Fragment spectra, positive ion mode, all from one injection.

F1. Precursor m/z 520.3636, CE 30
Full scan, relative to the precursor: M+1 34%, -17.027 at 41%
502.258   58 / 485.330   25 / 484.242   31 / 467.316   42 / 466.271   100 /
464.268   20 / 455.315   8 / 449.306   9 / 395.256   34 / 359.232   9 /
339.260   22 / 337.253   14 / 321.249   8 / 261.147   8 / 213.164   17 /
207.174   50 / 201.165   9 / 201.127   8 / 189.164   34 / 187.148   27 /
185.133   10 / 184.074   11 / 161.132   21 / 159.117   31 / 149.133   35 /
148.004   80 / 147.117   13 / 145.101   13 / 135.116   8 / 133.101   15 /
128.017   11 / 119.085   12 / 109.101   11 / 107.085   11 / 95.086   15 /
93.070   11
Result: Likely formula C30H46O6 ([M+NH4]+, ion C30H50NO6+). RT = 13.2 min

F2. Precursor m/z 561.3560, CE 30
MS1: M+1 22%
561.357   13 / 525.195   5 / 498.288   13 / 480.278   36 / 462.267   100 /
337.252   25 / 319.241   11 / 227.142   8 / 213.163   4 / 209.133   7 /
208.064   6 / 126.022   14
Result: Likely formula C28H49NO7S ([M+NH4]+, ion C28H53N2O7S+). (p = 0.82). RT = 13.3 min.
Chance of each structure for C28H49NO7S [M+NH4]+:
- CCOC1CCC2(C)C(C1)CC(O)C1C2CC(O)C2(C)C(C(C)CCC(=O)NCCS(=O)(=O)O)CCC12 (in silico), p=0.07
- CCOC1CC2CC(O)CCC2(C)C2CC(O)C3(C)C(C(C)CCC(=O)NCCS(=O)(=O)O)CCC3C12 (in silico), p=0.06
- not listed, p=0.87
Peaks:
- 561.357: C28H53N2O7S+ (precursor)
- 498.288: C26H44NO6S+ (loss of C2H9NO)
- 480.278: C26H42NO5S+ (loss of C2H11NO2)
- 462.267: C26H40NO4S+ (loss of C2H13NO3)
- 337.252: C16H37N2O3S+
- 319.241: C16H35N2O2S+
- 227.142: C16H19O+
- 213.163: C16H21+
- 208.064: C7H14NO4S+
- 126.022: C2H8NO3S+

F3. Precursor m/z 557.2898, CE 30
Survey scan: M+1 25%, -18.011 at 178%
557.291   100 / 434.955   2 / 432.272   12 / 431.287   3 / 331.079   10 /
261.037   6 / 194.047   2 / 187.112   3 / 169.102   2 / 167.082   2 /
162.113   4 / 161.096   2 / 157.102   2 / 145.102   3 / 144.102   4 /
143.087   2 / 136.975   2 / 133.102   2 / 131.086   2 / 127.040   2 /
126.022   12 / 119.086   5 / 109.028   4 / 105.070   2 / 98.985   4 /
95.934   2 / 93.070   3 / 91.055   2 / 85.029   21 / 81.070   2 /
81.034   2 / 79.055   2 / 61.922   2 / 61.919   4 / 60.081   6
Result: Fragments with one fitting formula: 169.102 C13H13+, 167.082 C8H11N2O2+, 162.113 C7H16NO3+, 145.102 C11H13+, 144.102 C7H14NO2+, 133.102 C10H13+, 131.086 C10H11+, 119.086 C9H11+, 109.028 C6H5O2+, 105.070 C8H9+, 93.070 C7H9+, 85.029 C4H5O2+, 81.070 C6H9+, 79.055 C6H7+, 60.081 C3H10N+. Tentative formulas, best first: C27H45N2O8S+, score 0.11. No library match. RT = 13.3 min

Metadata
Acquired on: Thermo Q Exactive Orbitrap
Run type: pooled QC
This injection: material: Feces; chromatography: Reversed phase; Thermo Hypersil GOLD aQ (100 x 2.1mm,1.9um)
Project: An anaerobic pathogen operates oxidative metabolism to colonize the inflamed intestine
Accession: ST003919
